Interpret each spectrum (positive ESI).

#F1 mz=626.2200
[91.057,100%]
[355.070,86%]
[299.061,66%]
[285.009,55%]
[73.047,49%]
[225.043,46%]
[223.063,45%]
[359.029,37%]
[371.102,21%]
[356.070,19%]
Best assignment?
Likely siloxane background ion. tR 9.8 min.

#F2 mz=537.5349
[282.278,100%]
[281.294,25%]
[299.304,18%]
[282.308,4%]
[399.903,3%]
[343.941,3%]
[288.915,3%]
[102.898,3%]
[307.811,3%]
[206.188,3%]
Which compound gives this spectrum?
[M+H]+ of C34H68N2O2; probably N-[2-(hexadecanoylamino)ethyl]hexadecanamide, CCCCCCCCCCCCCCCC(=O)NCCNC(=O)CCCCCCCCCCCCCCC or a near isomer. Likely class: Fatty Acyls. tR 9.9 min.
Annotated peaks: 299.304 C18H39N2O+; 282.278 C18H36NO+; 281.294 C18H37N2+
Possible structures for C34H68N2O2 [M+H]+ (probability): N-[2-(hexadecanoylamino)ethyl]hexadecanamide, CCCCCCCCCCCCCCCC(=O)NCCNC(=O)CCCCCCCCCCCCCCC, p=0.72; 2-hexyl-N-[2-(2-hexyldecanoylamino)ethyl]decanamide, CCCCCCCCC(CCCCCC)C(=O)NCCNC(=O)C(CCCCCC)CCCCCCCC, p=0.04; something else, p=0.24

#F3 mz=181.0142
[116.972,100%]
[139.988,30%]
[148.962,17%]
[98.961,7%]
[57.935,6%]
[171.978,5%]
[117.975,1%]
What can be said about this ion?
Likely inorganic or metal-containing ion. tR 9.9 min.

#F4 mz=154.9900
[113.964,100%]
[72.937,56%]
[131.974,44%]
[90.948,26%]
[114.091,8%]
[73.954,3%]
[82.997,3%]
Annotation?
Likely inorganic or metal-containing ion. tR 9.6 min.

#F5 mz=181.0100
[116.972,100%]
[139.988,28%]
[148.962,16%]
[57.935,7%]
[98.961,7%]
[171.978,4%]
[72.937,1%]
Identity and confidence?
Likely inorganic or metal-containing ion. tR 10.4 min.

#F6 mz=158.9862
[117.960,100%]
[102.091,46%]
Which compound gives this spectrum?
Likely inorganic or metal-containing ion. This scan alone may not settle the call. tR 10.0 min.

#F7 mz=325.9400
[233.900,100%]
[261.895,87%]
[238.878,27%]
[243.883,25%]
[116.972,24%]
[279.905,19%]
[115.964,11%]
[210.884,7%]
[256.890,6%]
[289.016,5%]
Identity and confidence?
Likely inorganic or metal-containing ion. tR 10.0 min.

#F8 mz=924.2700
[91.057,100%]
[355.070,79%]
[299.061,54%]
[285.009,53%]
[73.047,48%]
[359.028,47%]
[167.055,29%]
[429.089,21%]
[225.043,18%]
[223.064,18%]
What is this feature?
Likely siloxane background ion. tR 10.2 min.

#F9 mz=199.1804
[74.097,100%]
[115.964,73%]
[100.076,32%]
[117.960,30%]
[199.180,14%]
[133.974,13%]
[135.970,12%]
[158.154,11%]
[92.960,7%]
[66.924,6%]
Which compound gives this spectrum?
C11H23N2O+; most likely C11H22N2O as [M+H]+. No structure assigned. Likely class: Organic carbonic acids and derivatives. tR 9.9 min.
Annotated peaks: 199.180 precursor; 158.154 C9H20NO+ (loss of C2H3N); 100.076 C5H10NO+ (loss of C6H13N); 74.097 C4H12N+
Possible structures for C11H22N2O [M+H]+ (probability): 3-cyclohexyl-1,1-diethylurea, CCN(CC)C(=O)NC1CCCCC1, p=0.46; something else, p=0.54

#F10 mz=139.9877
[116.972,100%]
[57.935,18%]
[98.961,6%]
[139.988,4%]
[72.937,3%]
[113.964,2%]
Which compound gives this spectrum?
Likely inorganic or metal-containing ion. tR 10.2 min.

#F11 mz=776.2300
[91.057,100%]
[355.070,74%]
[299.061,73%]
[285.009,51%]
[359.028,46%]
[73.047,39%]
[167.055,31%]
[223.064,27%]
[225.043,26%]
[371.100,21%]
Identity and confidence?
Likely siloxane background ion. tR 9.6 min.

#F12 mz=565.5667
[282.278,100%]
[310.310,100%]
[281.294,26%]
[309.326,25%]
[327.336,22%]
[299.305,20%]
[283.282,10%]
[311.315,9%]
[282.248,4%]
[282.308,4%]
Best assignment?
[M+H]+ of C36H72N2O2; probably N-[2-(hexadecanoylamino)ethyl]octadecanamide, CCCCCCCCCCCCCCCCCC(=O)NCCNC(=O)CCCCCCCCCCCCCCC or a near isomer. Likely class: Fatty Acyls. tR 10.3 min.
Annotated peaks: 327.336 C20H43N2O+; 310.310 C20H40NO+; 309.326 C20H41N2+; 299.305 C18H39N2O+; 282.278 C18H36NO+; 281.294 C18H37N2+
Possible structures for C36H72N2O2 [M+H]+ (probability): N-[2-(hexadecanoylamino)ethyl]octadecanamide, CCCCCCCCCCCCCCCCCC(=O)NCCNC(=O)CCCCCCCCCCCCCCC, p=0.73; something else, p=0.27

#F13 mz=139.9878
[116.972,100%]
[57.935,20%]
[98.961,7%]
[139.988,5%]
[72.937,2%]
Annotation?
Likely inorganic or metal-containing ion. tR 9.7 min.

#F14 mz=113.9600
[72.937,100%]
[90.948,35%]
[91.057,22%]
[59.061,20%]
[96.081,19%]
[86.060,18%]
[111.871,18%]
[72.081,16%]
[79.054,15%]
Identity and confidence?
Likely inorganic or metal-containing ion. tR 9.5 min.

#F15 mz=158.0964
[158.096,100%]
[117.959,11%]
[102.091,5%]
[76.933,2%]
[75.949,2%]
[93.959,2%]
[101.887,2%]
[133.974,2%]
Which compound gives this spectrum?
Likely inorganic or metal-containing ion. This scan alone may not settle the call. tR 9.9 min.

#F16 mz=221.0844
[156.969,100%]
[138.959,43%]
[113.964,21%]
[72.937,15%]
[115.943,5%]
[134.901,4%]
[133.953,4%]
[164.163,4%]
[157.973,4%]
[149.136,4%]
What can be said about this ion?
Likely inorganic or metal-containing ion. tR 9.5 min.

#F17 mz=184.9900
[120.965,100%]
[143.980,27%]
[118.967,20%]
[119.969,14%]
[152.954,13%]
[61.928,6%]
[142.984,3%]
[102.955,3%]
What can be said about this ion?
Likely inorganic or metal-containing ion. tR 10.9 min.

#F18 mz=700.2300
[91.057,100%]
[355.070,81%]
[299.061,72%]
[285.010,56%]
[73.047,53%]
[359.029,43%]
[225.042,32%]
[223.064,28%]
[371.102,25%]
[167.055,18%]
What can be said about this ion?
Likely siloxane background ion. tR 10.1 min.

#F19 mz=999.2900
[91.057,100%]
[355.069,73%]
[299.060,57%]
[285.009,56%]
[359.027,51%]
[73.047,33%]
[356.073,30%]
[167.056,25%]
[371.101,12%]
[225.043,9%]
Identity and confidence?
Likely siloxane background ion. tR 10.7 min.

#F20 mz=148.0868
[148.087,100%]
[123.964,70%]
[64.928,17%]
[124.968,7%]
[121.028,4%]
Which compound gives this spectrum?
Tentative composition C8H10N3+. This scan alone may not settle the call. tR 9.5 min.

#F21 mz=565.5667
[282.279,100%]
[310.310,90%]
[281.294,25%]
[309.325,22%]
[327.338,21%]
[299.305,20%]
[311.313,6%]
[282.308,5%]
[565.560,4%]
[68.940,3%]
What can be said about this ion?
[M+H]+ of C36H72N2O2; probably N-[2-(hexadecanoylamino)ethyl]octadecanamide, CCCCCCCCCCCCCCCCCC(=O)NCCNC(=O)CCCCCCCCCCCCCCC or a near isomer. Likely class: Fatty Acyls. tR 9.8 min.
Annotated peaks: 565.560 precursor; 327.338 C20H43N2O+; 310.310 C20H40NO+; 309.325 C20H41N2+; 299.305 C18H39N2O+; 282.279 C18H36NO+; 281.294 C18H37N2+
Possible structures for C36H72N2O2 [M+H]+ (probability): N-[2-(hexadecanoylamino)ethyl]octadecanamide, CCCCCCCCCCCCCCCCCC(=O)NCCNC(=O)CCCCCCCCCCCCCCC, p=0.73; something else, p=0.27

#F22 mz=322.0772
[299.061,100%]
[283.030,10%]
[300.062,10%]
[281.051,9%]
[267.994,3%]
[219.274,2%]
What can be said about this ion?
Likely siloxane background ion. tR 9.9 min.

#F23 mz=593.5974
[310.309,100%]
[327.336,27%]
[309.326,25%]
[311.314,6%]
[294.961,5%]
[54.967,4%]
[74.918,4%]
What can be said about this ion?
[M+H]+ of C38H76N2O2; probably CCCCCCCCCCCCCCCCCC(=O)NCCNC(=O)CCCCCCCCCCCCCCCCC or a near isomer. Likely class: Fatty Acyls. tR 9.8 min.
Annotated peaks: 327.336 C20H43N2O+; 310.309 C20H40NO+; 309.326 C20H41N2+
Possible structures for C38H76N2O2 [M+H]+ (probability): CCCCCCCCCCCCCCCCCC(=O)NCCNC(=O)CCCCCCCCCCCCCCCCC, p=0.75; something else, p=0.25

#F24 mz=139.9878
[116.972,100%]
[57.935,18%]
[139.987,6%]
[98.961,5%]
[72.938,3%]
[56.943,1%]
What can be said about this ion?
Likely inorganic or metal-containing ion. tR 10.7 min.

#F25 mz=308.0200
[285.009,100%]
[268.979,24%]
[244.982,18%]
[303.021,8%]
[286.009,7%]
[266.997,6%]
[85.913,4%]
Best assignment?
Likely siloxane background ion. tR 9.9 min.

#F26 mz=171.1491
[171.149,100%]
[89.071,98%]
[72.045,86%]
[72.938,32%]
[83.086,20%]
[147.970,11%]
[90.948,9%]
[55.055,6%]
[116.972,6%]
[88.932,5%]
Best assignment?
Tentatively 3-Cyclohexyl-1,1-dimethylurea, CN(C)C(=O)NC1CCCCC1 (C9H18N2O, [M+H]+). tR 10.4 min.
Annotated peaks: 171.149 precursor; 89.071 C3H9N2O+ (loss of C6H10); 83.086 C6H11+ (loss of C3H8N2O); 72.045 C3H6NO+ (loss of C6H13N); 55.055 C4H7+
Possible structures for C9H18N2O [M+H]+ (probability): 3-Cyclohexyl-1,1-dimethylurea, CN(C)C(=O)NC1CCCCC1, p=0.58; something else, p=0.42

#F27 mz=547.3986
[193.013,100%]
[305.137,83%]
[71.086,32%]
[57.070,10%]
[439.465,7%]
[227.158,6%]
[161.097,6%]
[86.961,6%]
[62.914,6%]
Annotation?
C33H55O6+; most likely C33H54O6 as [M+H]+. No structure assigned. Likely class: Benzene and substituted derivatives. tR 10.2 min.
Annotated peaks: 305.137 C17H21O5+; 193.013 C9H5O5+; 71.086 C5H11+; 57.070 C4H9+
Possible structures for C33H54O6 [M+H]+ (probability): Tris(2-ethylhexyl)trimellitate, CCCCC(CC)COC(=O)c1ccc(C(=O)OCC(CC)CCCC)c(C(=O)OCC(CC)CCCC)c1, p=0.30; tris(6-methylheptyl) benzene-1,2,4-tricarboxylate, CC(C)CCCCCOC(=O)c1ccc(C(=O)OCCCCCC(C)C)c(C(=O)OCCCCCC(C)C)c1, p=0.12; trioctyl benzene-1,2,4-tricarboxylate, CCCCCCCCOC(=O)c1ccc(C(=O)OCCCCCCCC)c(C(=O)OCCCCCCCC)c1, p=0.11; tris(2-ethylhexyl) benzene-1,2,3-tricarboxylate, CCCCC(CC)COC(=O)c1cccc(C(=O)OCC(CC)CCCC)c1C(=O)OCC(CC)CCCC, p=0.04; tris(6-methylheptyl) benzene-1,2,3-tricarboxylate, CC(C)CCCCCOC(=O)c1cccc(C(=O)OCCCCCC(C)C)c1C(=O)OCCCCCC(C)C, p=0.04; something else, p=0.39

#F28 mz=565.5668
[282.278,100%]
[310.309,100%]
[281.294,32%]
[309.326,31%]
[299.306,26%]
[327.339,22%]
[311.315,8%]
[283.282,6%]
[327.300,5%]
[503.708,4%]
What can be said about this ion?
[M+H]+ of C36H72N2O2; probably N-[2-(hexadecanoylamino)ethyl]octadecanamide, CCCCCCCCCCCCCCCCCC(=O)NCCNC(=O)CCCCCCCCCCCCCCC or a near isomer. Likely class: Fatty Acyls. tR 10.8 min.
Annotated peaks: 327.300 C19H39N2O2+; 310.309 C20H40NO+; 309.326 C20H41N2+; 299.306 C18H39N2O+; 282.278 C18H36NO+; 281.294 C18H37N2+
Possible structures for C36H72N2O2 [M+H]+ (probability): N-[2-(hexadecanoylamino)ethyl]octadecanamide, CCCCCCCCCCCCCCCCCC(=O)NCCNC(=O)CCCCCCCCCCCCCCC, p=0.73; something else, p=0.27

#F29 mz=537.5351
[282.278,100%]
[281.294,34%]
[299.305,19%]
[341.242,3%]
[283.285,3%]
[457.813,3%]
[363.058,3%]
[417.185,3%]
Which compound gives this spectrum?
[M+H]+ of C34H68N2O2; probably N-[2-(hexadecanoylamino)ethyl]hexadecanamide, CCCCCCCCCCCCCCCC(=O)NCCNC(=O)CCCCCCCCCCCCCCC or a near isomer. Likely class: Fatty Acyls. tR 10.4 min.
Annotated peaks: 299.305 C18H39N2O+; 282.278 C18H36NO+; 281.294 C18H37N2+
Possible structures for C34H68N2O2 [M+H]+ (probability): N-[2-(hexadecanoylamino)ethyl]hexadecanamide, CCCCCCCCCCCCCCCC(=O)NCCNC(=O)CCCCCCCCCCCCCCC, p=0.72; 2-hexyl-N-[2-(2-hexyldecanoylamino)ethyl]decanamide, CCCCCCCCC(CCCCCC)C(=O)NCCNC(=O)C(CCCCCC)CCCCCCCC, p=0.04; something else, p=0.24

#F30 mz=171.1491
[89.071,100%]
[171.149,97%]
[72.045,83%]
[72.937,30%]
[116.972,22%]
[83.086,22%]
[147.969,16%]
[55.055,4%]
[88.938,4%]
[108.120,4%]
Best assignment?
Tentatively 3-Cyclohexyl-1,1-dimethylurea, CN(C)C(=O)NC1CCCCC1 (C9H18N2O, [M+H]+). tR 9.9 min.
Annotated peaks: 171.149 precursor; 89.071 C3H9N2O+ (loss of C6H10); 83.086 C6H11+ (loss of C3H8N2O); 72.045 C3H6NO+ (loss of C6H13N); 55.055 C4H7+
Possible structures for C9H18N2O [M+H]+ (probability): 3-Cyclohexyl-1,1-dimethylurea, CN(C)C(=O)NC1CCCCC1, p=0.58; something else, p=0.42

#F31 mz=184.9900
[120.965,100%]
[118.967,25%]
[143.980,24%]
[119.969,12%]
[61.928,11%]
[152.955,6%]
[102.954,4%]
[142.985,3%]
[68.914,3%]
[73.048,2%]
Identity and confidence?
Likely inorganic or metal-containing ion. tR 10.4 min.

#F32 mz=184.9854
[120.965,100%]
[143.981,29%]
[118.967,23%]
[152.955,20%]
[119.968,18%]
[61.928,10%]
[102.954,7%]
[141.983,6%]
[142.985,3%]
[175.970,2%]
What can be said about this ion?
Likely inorganic or metal-containing ion. tR 9.9 min.

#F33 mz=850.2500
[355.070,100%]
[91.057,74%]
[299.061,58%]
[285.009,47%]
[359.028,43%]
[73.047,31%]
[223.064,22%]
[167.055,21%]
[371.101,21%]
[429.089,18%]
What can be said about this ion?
Likely siloxane background ion. tR 9.9 min.

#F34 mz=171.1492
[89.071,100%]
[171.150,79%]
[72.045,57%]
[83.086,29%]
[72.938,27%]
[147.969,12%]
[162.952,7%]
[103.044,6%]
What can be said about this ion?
Tentatively 3-Cyclohexyl-1,1-dimethylurea, CN(C)C(=O)NC1CCCCC1 (C9H18N2O, [M+H]+). tR 10.9 min.
Annotated peaks: 171.150 precursor; 89.071 C3H9N2O+ (loss of C6H10); 83.086 C6H11+ (loss of C3H8N2O); 72.045 C3H6NO+ (loss of C6H13N)
Possible structures for C9H18N2O [M+H]+ (probability): 3-Cyclohexyl-1,1-dimethylurea, CN(C)C(=O)NC1CCCCC1, p=0.58; something else, p=0.42

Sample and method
Instrument: Q Exactive
Run type: blank
Method: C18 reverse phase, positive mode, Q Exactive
Project: ONR Primary - Stool
